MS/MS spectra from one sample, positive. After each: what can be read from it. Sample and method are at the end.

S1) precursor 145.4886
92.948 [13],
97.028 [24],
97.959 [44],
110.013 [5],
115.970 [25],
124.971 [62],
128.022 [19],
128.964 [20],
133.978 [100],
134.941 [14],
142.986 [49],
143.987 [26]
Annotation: Likely inorganic or metal-containing ion. Confidence 0.80. RT = 2.9 min

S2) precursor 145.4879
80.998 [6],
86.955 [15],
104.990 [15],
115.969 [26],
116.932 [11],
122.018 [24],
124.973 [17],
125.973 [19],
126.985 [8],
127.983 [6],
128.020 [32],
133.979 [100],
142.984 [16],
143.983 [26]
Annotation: Likely inorganic or metal-containing ion. Confidence 0.80. RT = 2.2 min

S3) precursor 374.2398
101.061 [4] "C5H9O2+",
145.086 [14] "C7H13O3+",
163.095 [5] "C7H15O4+",
177.112 [8] "C8H17O4+",
198.086 [4],
207.120 [5],
278.938 [4],
325.872 [5],
338.903 [4],
350.874 [5],
356.362 [7],
357.213 [100] "C15H33O9+",
357.297 [4],
358.214 [15]
Annotation: Ion formula probably C15H36NO9+. This ion alone may not settle the call. Confidence 0.68. RT = 2.2 min

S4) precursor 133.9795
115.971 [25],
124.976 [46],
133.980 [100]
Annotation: Likely inorganic or metal-containing ion. A better scan would help confirm this. Confidence 0.78. RT = 2.3 min

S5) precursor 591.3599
89.063 [10],
133.086 [63] "C6H13O3+ (piece *CCOCCOCCO)",
177.112 [54] "C8H17O4+ (piece *CCOCCOCCOCCO)",
178.112 [5],
221.139 [12] "C10H21O5+ (piece *CCOCCOCCOCCOCCO)",
265.161 [6] "C19H21O+",
353.216 [11] "C16H33O8+ (piece *CCOCCOCCOCCOCCOCCOCCOCCO)",
371.242 [5],
397.243 [6] "C18H37O9+ (piece *CCOCCOCCOCCOCCOCCOCCOCCOCCO)",
415.255 [5] "C18H39O10+ (piece *OCCOCCOCCOCCOCCOCCOCCOCCOCCO)",
503.306 [8] "C22H47O12+ (piece *OCCOCCOCCOCCOCCOCCOCCOCCOCCOCCOCCO)",
547.321 [5],
569.056 [7],
591.360 [100] "C26H55O14+ (precursor)"
Annotation: Likely HO-PEG13-OH, OCCOCCOCCOCCOCCOCCOCCOCCOCCOCCOCCOCCOCCO (C26H54O14, [M+H]+). Class: Organooxygen compounds. Confidence 0.83. RT = 3.0 min.
Ranked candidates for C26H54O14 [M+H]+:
0.83 HO-PEG13-OH, OCCOCCOCCOCCOCCOCCOCCOCCOCCOCCOCCOCCOCCO
0.17 none of these

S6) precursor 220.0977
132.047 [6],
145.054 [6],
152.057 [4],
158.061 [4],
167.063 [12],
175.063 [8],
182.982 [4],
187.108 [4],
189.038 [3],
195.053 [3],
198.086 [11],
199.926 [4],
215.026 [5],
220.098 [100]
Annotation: Ion formula probably C12H14NO3+. A better scan would help confirm this. RT = 2.4 min

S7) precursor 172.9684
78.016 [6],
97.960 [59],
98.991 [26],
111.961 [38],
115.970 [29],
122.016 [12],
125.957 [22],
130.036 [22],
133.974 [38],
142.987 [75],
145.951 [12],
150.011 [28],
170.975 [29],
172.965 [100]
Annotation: Likely inorganic or metal-containing ion. A better scan would help confirm this. Confidence 0.78. RT = 2.5 min

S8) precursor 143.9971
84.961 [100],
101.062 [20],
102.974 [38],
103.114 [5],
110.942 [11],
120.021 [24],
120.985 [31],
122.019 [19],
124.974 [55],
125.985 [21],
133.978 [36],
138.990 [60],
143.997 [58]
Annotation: Likely inorganic or metal-containing ion. Confidence 0.80. RT = 2.5 min

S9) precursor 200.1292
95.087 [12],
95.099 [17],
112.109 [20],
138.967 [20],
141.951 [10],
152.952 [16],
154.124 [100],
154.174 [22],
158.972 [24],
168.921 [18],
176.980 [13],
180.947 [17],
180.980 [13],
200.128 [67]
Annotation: Ion C10H18NO3+, likely [M+H]+ of C10H17NO3; structure open. RT = 2.1 min

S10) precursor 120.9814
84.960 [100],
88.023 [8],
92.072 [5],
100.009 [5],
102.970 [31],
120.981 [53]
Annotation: Likely inorganic or metal-containing ion. A better scan would help confirm this. Confidence 0.72. RT = 2.4 min

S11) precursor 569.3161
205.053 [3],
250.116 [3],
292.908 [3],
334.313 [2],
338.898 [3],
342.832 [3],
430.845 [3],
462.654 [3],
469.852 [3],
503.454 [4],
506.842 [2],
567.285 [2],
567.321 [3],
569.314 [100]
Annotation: Ion formula probably C24H50NaO13+. This ion alone may not settle the call. RT = 2.9 min

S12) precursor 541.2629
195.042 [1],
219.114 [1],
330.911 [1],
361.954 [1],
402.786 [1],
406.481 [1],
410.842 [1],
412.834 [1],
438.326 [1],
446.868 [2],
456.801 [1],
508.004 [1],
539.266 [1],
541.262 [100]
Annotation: Ion formula probably C22H46KO12+. This ion alone may not settle the call. RT = 2.8 min

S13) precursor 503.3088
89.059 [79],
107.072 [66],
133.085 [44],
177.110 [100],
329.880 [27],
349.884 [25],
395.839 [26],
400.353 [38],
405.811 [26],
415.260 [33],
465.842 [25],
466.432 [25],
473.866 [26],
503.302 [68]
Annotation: Ion formula probably C22H47O12+. Some main peaks are unassigned, so the spectrum may be mixed. RT = 2.8 min

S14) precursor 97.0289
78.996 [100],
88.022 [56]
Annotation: Ion formula probably C5H5O2+. A better scan would help confirm this. RT = 2.9 min

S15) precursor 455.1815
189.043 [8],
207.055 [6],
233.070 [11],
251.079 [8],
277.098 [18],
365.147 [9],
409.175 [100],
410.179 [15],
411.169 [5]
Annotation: Likely metal adduct ion. Confidence 0.56. RT = 2.5 min

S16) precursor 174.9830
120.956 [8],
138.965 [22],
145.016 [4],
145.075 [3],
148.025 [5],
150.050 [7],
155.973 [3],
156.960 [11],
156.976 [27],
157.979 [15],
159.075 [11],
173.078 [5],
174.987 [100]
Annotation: Likely inorganic or metal-containing ion. A better scan would help confirm this. Confidence 0.75. RT = 2.7 min

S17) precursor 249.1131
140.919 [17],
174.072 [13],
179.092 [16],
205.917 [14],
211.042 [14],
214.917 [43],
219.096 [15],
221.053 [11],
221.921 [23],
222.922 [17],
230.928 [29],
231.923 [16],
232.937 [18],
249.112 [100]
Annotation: Ion formula probably C14H17O4+. A better scan would help confirm this. Some main peaks are unassigned, so the spectrum may be mixed. RT = 2.9 min

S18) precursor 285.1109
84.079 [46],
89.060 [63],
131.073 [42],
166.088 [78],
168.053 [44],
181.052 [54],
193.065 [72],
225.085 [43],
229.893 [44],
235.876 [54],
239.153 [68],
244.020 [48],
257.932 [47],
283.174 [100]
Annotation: No formula scored well. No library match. RT = 2.9 min

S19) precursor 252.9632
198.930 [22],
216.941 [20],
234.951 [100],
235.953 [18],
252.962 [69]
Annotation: Likely inorganic or metal-containing ion. Confidence 0.80. RT = 2.6 min

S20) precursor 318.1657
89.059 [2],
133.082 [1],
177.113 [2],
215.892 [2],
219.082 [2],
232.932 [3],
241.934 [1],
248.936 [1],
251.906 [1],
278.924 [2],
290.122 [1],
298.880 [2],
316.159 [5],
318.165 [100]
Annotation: Ion formula probably C16H25NNaO4+. This ion alone may not settle the call. RT = 3.0 min

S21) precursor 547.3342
89.058 [9],
133.085 [52] "C6H13O3+",
133.109 [5],
177.112 [50] "C8H17O4+",
221.140 [8] "C10H21O5+",
265.167 [11] "C12H25O6+",
371.234 [10],
397.245 [4] "C18H37O9+",
408.433 [4],
441.275 [4] "C20H41O10+",
443.167 [7],
459.277 [10] "C20H43O11+",
503.303 [5] "C22H47O12+",
547.333 [100] "C24H51O13+ (precursor)"
Annotation: Tentatively dodecaethylene glycol, OCCOCCOCCOCCOCCOCCOCCOCCOCCOCCOCCOCCO (C24H50O13, [M+H]+). Class: Organooxygen compounds. Confidence 0.53. RT = 2.9 min.
Ranked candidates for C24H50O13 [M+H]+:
0.53 dodecaethylene glycol, OCCOCCOCCOCCOCCOCCOCCOCCOCCOCCOCCOCCO
0.14 OCCOCCOCCOCCOCCOCCCCOCCOCCOCCOCCOCCOO
0.33 none of these

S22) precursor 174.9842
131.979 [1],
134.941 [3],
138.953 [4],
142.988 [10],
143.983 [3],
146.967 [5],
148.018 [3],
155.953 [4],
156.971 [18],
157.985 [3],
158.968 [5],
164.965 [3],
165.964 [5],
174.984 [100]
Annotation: Likely inorganic or metal-containing ion. A better scan would help confirm this. Confidence 0.75. RT = 2.3 min

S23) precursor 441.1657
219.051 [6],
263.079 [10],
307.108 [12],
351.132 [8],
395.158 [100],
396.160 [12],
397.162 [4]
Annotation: Losses from the precursor: CH2O2 to 395.158. Ranked ion formulas (unconfirmed): C23H25N2O7+ (score 0.58, explains 74%). The first would be C23H24N2O7 as [M+H]+. If C23H25N2O7+: fragments: 395.158 C22H23N2O5+, 351.132 C20H19N2O4+, 307.108 C18H15N2O3+, 219.051 C8H11O7+. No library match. RT = 2.2 min

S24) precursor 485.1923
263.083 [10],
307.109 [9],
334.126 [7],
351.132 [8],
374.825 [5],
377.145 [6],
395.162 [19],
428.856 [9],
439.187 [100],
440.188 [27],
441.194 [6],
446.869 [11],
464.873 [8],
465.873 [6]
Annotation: Losses from the precursor: CH2O2 to 439.187. Ranked ion formulas (unconfirmed): C25H29N2O8+ (score 0.40, explains 64%). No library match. RT = 2.4 min

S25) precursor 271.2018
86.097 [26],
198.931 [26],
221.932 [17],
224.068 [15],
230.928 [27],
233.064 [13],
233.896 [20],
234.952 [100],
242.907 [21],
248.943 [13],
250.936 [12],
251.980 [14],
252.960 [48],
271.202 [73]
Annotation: Composition C14H27N2O3+; not identified further. A better scan would help confirm this. Some main peaks are unassigned, so the spectrum may be mixed. RT = 2.4 min

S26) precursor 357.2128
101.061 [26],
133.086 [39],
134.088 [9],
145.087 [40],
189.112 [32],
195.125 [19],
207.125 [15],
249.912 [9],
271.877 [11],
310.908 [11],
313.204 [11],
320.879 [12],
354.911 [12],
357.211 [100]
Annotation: Ion formula probably C15H33O9+. A better scan would help confirm this. RT = 2.2 min

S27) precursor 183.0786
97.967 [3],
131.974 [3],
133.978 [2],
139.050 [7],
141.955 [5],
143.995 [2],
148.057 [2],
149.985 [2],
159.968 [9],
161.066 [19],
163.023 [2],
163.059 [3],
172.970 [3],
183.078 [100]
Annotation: Likely inorganic or metal-containing ion. A better scan would help confirm this. Confidence 0.78. RT = 2.4 min

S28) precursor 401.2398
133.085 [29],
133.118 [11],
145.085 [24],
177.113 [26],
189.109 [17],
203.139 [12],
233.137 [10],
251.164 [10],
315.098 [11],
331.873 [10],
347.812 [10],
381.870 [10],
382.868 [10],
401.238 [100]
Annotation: Composition C17H37O10+; not identified further. A better scan would help confirm this. RT = 2.4 min

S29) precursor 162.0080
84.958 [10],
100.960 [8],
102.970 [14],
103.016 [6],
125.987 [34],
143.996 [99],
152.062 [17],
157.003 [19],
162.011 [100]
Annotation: Likely inorganic or metal-containing ion. Confidence 0.80. RT = 2.6 min

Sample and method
Sample origin: Homo sapiens
Acquired on: maXis
Sample metadata: method: C18 reverse phase, ESI positive, maXis; clinical group: healthy; material: facial skin swab; extract: ethanol-water 1:1
Data set: Shiseido skin samples
Tags: skin, beauty products
